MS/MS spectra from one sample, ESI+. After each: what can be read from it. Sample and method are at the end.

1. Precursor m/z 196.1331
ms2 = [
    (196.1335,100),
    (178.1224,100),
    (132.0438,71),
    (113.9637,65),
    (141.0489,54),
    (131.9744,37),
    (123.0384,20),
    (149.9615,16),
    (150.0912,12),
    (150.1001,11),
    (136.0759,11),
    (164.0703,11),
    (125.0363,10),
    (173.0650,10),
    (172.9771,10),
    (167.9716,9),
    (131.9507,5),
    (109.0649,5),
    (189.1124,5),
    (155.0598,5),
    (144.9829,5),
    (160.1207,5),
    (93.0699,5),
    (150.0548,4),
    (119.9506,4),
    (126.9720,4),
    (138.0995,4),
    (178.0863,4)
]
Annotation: Ion formula probably C11H18NO2+. Possibly formed in the source. Much of the strong signal is not assigned to this ion. RT 362 s.

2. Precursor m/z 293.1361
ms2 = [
    (293.1362,100,"precursor"),
    (275.1280,12),
    (101.0597,11,"C5H9O2+ (C9H13NaO3 lost)"),
    (219.1386,10,"C14H19O2+ (H3NaO3 lost)"),
    (247.1333,8),
    (229.1221,8),
    (233.1170,7,"C14H17O3+ (H5NaO2 lost)"),
    (173.0960,7,"C12H13O+ (C2H9NaO4 lost)"),
    (95.0857,7,"C7H11+ (C7H11NaO5 lost)"),
    (159.1172,7,"C12H15+ (C2H7NaO5 lost)"),
    (187.1119,7,"C13H15O+ (CH7NaO4 lost)"),
    (93.0699,6,"C7H9+"),
    (81.0701,6,"C6H9+"),
    (205.1219,6,"C13H17O2+ (CH5NaO3 lost)"),
    (215.1077,6,"C14H15O2+ (H7NaO3 lost)"),
    (133.1013,6,"C10H13+ (C4H9NaO5 lost)"),
    (191.0707,6,"C11H11O3+ (C3H11NaO2 lost)"),
    (275.1647,5),
    (121.1012,5,"C9H13+ (C5H9NaO5 lost)"),
    (149.0956,5,"C10H13O+ (C4H9NaO4 lost)"),
    (201.1275,5,"C14H17O+ (H5NaO4 lost)"),
    (159.0806,5,"C11H11O+ (C3H11NaO4 lost)"),
    (145.1014,3,"C11H13+ (C3H9NaO5 lost)"),
    (109.0649,3,"C7H9O+ (C7H13NaO4 lost)"),
    (119.0859,3,"C9H11+ (C5H11NaO5 lost)"),
    (123.0804,3,"C8H11O+ (C6H11NaO4 lost)"),
    (247.1702,3),
    (167.1068,3,"C10H15O2+ (C4H7NaO3 lost)")
]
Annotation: Ion formula probably C14H22NaO5+. A better scan would help confirm this. Estimated probability 0.80. RT 361 s.

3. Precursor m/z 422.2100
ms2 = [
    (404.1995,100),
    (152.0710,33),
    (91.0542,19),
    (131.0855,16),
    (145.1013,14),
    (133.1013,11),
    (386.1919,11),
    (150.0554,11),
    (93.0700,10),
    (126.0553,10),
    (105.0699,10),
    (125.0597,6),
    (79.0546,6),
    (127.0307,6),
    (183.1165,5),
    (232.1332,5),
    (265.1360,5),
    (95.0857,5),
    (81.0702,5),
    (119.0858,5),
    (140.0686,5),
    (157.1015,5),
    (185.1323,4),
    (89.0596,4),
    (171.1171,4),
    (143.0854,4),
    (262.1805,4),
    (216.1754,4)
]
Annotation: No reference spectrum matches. Ranked ion formulas (unconfirmed): C23H33ClNO4+ (95% of fragment height); C21H32N3O4S+ (92% of fragment height). Neutral losses: H2O to 404.1995. Fragments with one fitting formula: 152.0710 C8H10NO2+, 145.1013 C11H13+, 133.1013 C10H13+, 131.0855 C10H11+, 126.0553 C6H8NO2+, 125.0597 C7H9O2+, 105.0699 C8H9+, 93.0700 C7H9+, 91.0542 C7H7+, 79.0546 C6H7+. Possible markers: 91.0542 (benzyl or tropylium). RT 366 s.

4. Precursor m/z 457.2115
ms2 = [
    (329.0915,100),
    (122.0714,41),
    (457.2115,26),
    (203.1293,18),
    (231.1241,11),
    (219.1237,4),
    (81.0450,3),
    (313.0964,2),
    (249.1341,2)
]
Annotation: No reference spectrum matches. Ranked ion formulas (unconfirmed): C20H33N4O6S+ (100% of fragment height). Fragments with one fitting formula: 122.0714 C6H8N3+. RT 367 s.

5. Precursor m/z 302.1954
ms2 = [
    (91.0543,100,"C7H7+ benzyl/tropylium"),
    (87.0442,17,"C4H7O2+"),
    (285.1694,13,"C15H25O5+ (NH3 lost)"),
    (107.0704,10,"C4H11O3+ (C11H17NO2 lost)"),
    (175.0967,7,"C8H15O4+ (C7H13NO lost)"),
    (89.0598,6,"C4H9O2+"),
    (131.0704,2)
]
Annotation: Likely 2-[2-[2-(2-phenylmethoxyethoxy)ethoxy]ethoxy]ethanol, OCCOCCOCCOCCOCc1ccccc1 (C15H24O5, [M+NH4]+). Estimated probability 0.74. RT 368 s.
Structure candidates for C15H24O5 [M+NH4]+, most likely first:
- 2-[2-[2-(2-phenylmethoxyethoxy)ethoxy]ethoxy]ethanol, OCCOCCOCCOCCOCc1ccccc1 (0.74)
- not listed (0.26)

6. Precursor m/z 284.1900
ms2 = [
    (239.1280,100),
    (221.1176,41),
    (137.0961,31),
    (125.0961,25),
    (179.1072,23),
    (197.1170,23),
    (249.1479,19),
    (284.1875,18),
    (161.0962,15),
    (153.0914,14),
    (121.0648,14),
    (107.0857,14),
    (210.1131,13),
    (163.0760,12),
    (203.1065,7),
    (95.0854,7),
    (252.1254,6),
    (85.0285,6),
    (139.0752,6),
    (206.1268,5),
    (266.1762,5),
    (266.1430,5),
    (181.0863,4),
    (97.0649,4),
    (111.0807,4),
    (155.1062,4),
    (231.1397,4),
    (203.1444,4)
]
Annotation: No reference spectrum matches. No formula scored well. Fragments with one fitting formula: 107.0857 C8H11+, 95.0854 C7H11+. RT 368 s.

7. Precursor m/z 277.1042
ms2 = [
    (277.1050,100,"precursor"),
    (259.1326,12),
    (231.1381,12),
    (171.1167,8),
    (230.9577,8),
    (189.0908,8,"C12H13O2+ (CH5NaO3 lost)"),
    (159.1169,7,"C12H15+ (CH3NaO5 lost)"),
    (157.1010,7,"C12H13+ (CH5NaO5 lost)"),
    (133.1015,7,"C10H13+ (C3H5NaO5 lost)"),
    (161.0959,7,"C11H13O+ (C2H5NaO4 lost)"),
    (203.1067,4,"C13H15O2+ (H3NaO3 lost)"),
    (217.1228,4),
    (159.0806,4,"C11H11O+ (C2H7NaO4 lost)"),
    (175.0759,4,"C11H11O2+ (C2H7NaO3 lost)"),
    (143.0864,3,"C11H11+ (C2H7NaO5 lost)"),
    (173.0961,3,"C12H13O+ (CH5NaO4 lost)"),
    (81.0703,3,"C6H9+ (C7H9NaO5 lost)"),
    (212.9470,3),
    (95.0857,3,"C7H11+ (C6H7NaO5 lost)"),
    (231.1021,3),
    (91.0544,3,"C7H7+ (C6H11NaO5 lost)"),
    (173.1333,3),
    (105.0698,3,"C8H9+ (C5H9NaO5 lost)"),
    (175.1121,3,"C12H15O+ (CH3NaO4 lost)"),
    (185.0960,3,"C13H13O+ (H5NaO4 lost)"),
    (259.0975,3),
    (147.0802,3,"C10H11O+ (C3H7NaO4 lost)"),
    (93.0700,3,"C7H9+ (C6H9NaO5 lost)")
]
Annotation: Likely formula C13H18O5 ([M+Na]+, ion C13H18NaO5+). A better scan would help confirm this. Estimated probability 0.72. RT 362 s.

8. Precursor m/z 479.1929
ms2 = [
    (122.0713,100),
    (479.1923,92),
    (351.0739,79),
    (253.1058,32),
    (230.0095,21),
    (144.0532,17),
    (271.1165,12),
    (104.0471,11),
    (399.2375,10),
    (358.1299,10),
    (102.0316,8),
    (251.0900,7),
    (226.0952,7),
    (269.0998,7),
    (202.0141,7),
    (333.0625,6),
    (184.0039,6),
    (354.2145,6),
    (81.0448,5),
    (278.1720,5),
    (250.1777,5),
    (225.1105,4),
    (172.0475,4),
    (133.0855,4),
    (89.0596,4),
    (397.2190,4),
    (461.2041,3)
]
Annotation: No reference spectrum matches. Ranked ion formulas (unconfirmed): C25H27N4O6+ (92% of fragment height). Neutral losses: SO3 to 399.2375. Fragments with one fitting formula: 122.0713 C6H8N3+, 81.0448 C4H5N2+. RT 369 s.

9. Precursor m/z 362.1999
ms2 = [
    (298.2010,100,"C16H28NO4+ (CH4OS lost)"),
    (362.1992,18,"precursor"),
    (110.0602,11,"C6H8NO+"),
    (280.1912,11,"C16H26NO3+ (CH6O2S lost)"),
    (118.0498,10,"C4H8NO3+"),
    (100.0393,8,"C4H6NO2+"),
    (192.0690,7,"C7H14NO3S+ (C10H18O2 lost)"),
    (344.1901,6,"C17H30NO4S+ (H2O lost)"),
    (251.2010,6,"C16H27O2+ (CH5NO3S lost)"),
    (210.0796,5,"C7H16NO4S+ (C10H16O lost)"),
    (76.0396,4,"C2H6NO2+"),
    (128.0705,4),
    (326.2316,3),
    (308.2219,3),
    (135.1169,3),
    (121.1012,3),
    (233.1904,2),
    (109.1012,2),
    (95.0855,2)
]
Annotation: Likely formula C17H31NO5S ([M+H]+, ion C17H32NO5S+). Another ion of the same compound would help confirm this. Estimated probability 0.81. RT 370 s.

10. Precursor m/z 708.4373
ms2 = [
    (117.0547,100,"C5H9O3+"),
    (89.0598,75,"C4H9O2+"),
    (133.0861,52,"C6H13O3+"),
    (87.0442,32,"C4H7O2+"),
    (177.1125,11,"C8H17O4+"),
    (161.0814,9,"C7H13O4+"),
    (147.1017,7,"C7H15O3+"),
    (103.0756,7,"C5H11O2+"),
    (708.4369,3,"precursor"),
    (447.3470,3),
    (145.0860,3),
    (117.0912,2),
    (107.0705,2),
    (372.9720,2),
    (594.4432,2),
    (99.0443,2),
    (103.0398,2),
    (131.0696,2)
]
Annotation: Likely formula C31H62O16 ([M+NH4]+, ion C31H66NO16+). Estimated probability 0.77. RT 363 s.
Structure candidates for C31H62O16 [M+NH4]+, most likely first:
- CCOCCOCCOCCOCCOCCOCCOCCOCCOCCOCCOCCOCCOCCOCC(=O)OC (in silico) (0.07)
- CCOC(=O)CCOCCOCCOCCOCCOCCOCCOCCOCCOCCOCCOCCOCCOCCO (in silico) (0.06)
- OCCOCCOCCOCCOCCOCCOCCOCCOCCOCCOCCOCCOCCOCCOCC1CO1 (0.03)
- not listed (0.84)

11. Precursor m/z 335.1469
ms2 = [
    (335.1465,100,"precursor"),
    (289.1438,14),
    (317.1379,8),
    (271.1327,8),
    (317.1746,8),
    (243.1380,7,"C16H19O2+ (H5NaO4 lost)"),
    (229.1221,6,"C15H17O2+ (CH7NaO4 lost)"),
    (275.1278,6,"C16H19O4+ (H5NaO2 lost)"),
    (119.0860,6,"C9H11+"),
    (271.1687,6),
    (107.0856,5,"C8H11+"),
    (133.1012,5,"C10H13+"),
    (289.1780,4),
    (277.1405,3,"C14H22NaO4+ (C2H2O2 lost)"),
    (299.1614,3),
    (159.1175,3,"C12H15+ (C4H9NaO6 lost)"),
    (173.1330,3,"C13H17+ (C3H7NaO6 lost)"),
    (145.1011,3,"C11H13+ (C5H11NaO6 lost)"),
    (247.1321,3,"C15H19O3+ (CH5NaO3 lost)"),
    (257.1176,3,"C16H17O3+ (H7NaO3 lost)"),
    (185.1325,3,"C14H17+ (C2H7NaO6 lost)"),
    (157.1017,3,"C12H13+ (C4H11NaO6 lost)"),
    (121.1016,3,"C9H13+"),
    (177.0908,3,"C11H13O2+ (C5H11NaO4 lost)"),
    (123.0804,3,"C8H11O+"),
    (245.1530,3),
    (201.0911,3,"C13H13O2+ (C3H11NaO4 lost)"),
    (147.0810,3,"C10H11O+ (C6H13NaO5 lost)")
]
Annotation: Likely formula C16H24O6 ([M+Na]+, ion C16H24NaO6+). A better scan would help confirm this. Estimated probability 0.86. RT 371 s.

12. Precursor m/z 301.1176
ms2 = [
    (255.1131,100,"C15H15N2O2+ (CH2O2 lost)"),
    (283.1075,92,"C16H15N2O3+ (H2O lost)"),
    (241.0976,88,"C14H13N2O2+ (C2H4O2 lost)"),
    (283.1684,24),
    (173.0961,18,"C12H13O+ (C4H4N2O3 lost)"),
    (227.1204,15),
    (240.0897,14,"C14H12N2O2+•"),
    (226.0743,10),
    (213.1028,10,"C13H13N2O+ (C3H4O3 lost)"),
    (187.1122,9,"C13H15O+ (C3H2N2O3 lost)"),
    (97.0647,8,"C6H9O+"),
    (191.1064,4,"C12H15O2+ (C4H2N2O2 lost)"),
    (255.1359,4),
    (107.0859,4),
    (135.0806,4),
    (283.1390,4),
    (195.1170,4),
    (145.1015,3),
    (121.0646,3),
    (113.0596,3),
    (198.1496,3),
    (241.1221,3),
    (109.1013,3),
    (170.1541,3),
    (212.0918,3),
    (161.0959,3),
    (171.1167,3),
    (215.1061,3)
]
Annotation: Likely formula C16H16N2O4 ([M+H]+, ion C16H17N2O4+). Estimated probability 0.81. RT 359 s.
Structure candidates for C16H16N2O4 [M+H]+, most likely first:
- C=CC1=C(C)C(=CC2=C(C)C(=CCC(=O)O)C(=O)N2)NC1=O (in silico) (0.05)
- C=CC1=C(C)C(=O)NC1=CC1=C(C)C(=CCC(=O)O)C(=O)N1 (in silico) (0.05)
- not listed (0.90)

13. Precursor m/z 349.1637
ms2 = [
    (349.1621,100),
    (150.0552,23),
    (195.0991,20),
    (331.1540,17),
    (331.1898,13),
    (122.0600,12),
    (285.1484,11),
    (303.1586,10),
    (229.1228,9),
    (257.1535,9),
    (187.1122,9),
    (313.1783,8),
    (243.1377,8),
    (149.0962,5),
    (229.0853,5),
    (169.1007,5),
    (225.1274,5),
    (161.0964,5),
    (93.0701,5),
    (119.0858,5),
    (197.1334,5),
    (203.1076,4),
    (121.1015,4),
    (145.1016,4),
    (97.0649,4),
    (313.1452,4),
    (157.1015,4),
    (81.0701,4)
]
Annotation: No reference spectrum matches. No formula scored well. Neutral losses: H2O to 331.1540, CH2O2 to 303.1586, CH2O2 + H2O to 285.1484, C6H12O6 to 169.1007. Fragments with one fitting formula: 169.1007 C13H13+, 157.1015 C12H13+, 149.0962 C10H13O+, 145.1016 C11H13+, 122.0600 C7H8NO+, 121.1015 C9H13+, 119.0858 C9H11+, 97.0649 C6H9O+, 93.0701 C7H9+, 81.0701 C6H9+. RT 370 s.

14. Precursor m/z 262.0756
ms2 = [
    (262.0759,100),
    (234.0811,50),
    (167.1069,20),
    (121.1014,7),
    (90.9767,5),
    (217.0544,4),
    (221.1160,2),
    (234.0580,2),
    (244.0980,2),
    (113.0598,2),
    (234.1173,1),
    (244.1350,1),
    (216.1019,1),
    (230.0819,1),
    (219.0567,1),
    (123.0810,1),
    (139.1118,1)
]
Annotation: Reads as metal adduct ion. Estimated probability 0.50. RT 369 s.

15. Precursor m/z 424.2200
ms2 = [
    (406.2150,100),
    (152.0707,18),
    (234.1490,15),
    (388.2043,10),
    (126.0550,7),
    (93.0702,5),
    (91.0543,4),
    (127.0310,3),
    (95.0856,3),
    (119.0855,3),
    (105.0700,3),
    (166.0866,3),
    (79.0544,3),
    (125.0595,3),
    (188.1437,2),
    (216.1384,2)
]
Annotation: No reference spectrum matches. No formula scored well. Fragments with one fitting formula: 152.0707 C8H10NO2+, 126.0550 C6H8NO2+. RT 370 s.

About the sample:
Sample origin: Pseudo-nitzschia delicatissima
MS platform: Q-Exactive
Sample metadata: material: culture dissolved organic matter; extract: filtered (DOM)
Study: Pseudonitzschia Metabolomes
